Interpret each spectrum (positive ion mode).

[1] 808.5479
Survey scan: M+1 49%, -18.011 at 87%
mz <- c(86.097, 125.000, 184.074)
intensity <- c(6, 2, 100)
assignment <- c("C5H12N+", NA, "C5H15NO4P+")
Annotation?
Best ion formula, uncertain: C45H79NO9P+. Elutes at 8.2 min.

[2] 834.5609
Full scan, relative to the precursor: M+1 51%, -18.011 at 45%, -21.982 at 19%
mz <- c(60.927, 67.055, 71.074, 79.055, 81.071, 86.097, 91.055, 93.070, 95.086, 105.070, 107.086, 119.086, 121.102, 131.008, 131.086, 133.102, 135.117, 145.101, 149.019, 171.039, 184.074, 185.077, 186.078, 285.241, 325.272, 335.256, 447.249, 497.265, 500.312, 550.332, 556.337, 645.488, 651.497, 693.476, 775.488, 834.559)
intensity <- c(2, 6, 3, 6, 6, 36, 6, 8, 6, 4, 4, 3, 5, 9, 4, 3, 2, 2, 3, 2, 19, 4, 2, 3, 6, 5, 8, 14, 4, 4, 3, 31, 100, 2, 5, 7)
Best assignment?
Small ions: 121.102 C9H13+, 95.086 C7H11+, 93.070 C7H9+, 91.055 C7H7+, 86.097 C5H12N+, 81.071 C6H9+, 79.055 C6H7+, 67.055 C5H7+. No confident formula. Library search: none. Elutes at 8.2 min.

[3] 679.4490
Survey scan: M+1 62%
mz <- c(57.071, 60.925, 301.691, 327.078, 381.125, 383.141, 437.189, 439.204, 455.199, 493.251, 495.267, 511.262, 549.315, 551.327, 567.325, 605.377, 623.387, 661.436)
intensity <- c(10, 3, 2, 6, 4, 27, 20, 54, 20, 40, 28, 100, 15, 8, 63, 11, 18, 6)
assignment <- c("C4H9+", NA, NA, NA, NA, "C22H24O4P+", "C26H30O4P+", "C26H32O4P+", "C26H32O5P+", "C30H38O4P+ (loss of C12H26O)", "C30H40O4P+ (loss of C12H24O)", "C30H40O5P+ (loss of C12H24)", "C34H46O4P+ (loss of C8H18O)", NA, "C34H48O5P+ (loss of C8H16)", "C38H54O4P+ (loss of C4H10O)", "C38H56O5P+ (loss of C4H8)", NA)
Identity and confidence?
Best ion formula, uncertain: C42H64O5P+. (p = 0.53). Elutes at 8.3 min.
Candidates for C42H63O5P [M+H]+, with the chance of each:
  CC(C)(C)c1ccc(OP(=O)(Oc2ccc(C(C)(C)C)cc2C(C)(C)C)Oc2ccc(C(C)(C)CO)cc2C(C)(C)C)c(C(C)(C)C)c1 (in silico) 0.14
  not listed 0.86

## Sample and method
Species: Danio rerio
Instrument: Thermo Q Exactive HF-X Orbitrap
Preparation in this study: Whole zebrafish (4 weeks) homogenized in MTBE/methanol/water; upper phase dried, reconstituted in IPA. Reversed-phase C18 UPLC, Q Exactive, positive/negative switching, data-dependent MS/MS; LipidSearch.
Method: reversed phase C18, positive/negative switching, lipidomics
Material: muscle
Time: 4 weeks
Genotype: wild type
Sample: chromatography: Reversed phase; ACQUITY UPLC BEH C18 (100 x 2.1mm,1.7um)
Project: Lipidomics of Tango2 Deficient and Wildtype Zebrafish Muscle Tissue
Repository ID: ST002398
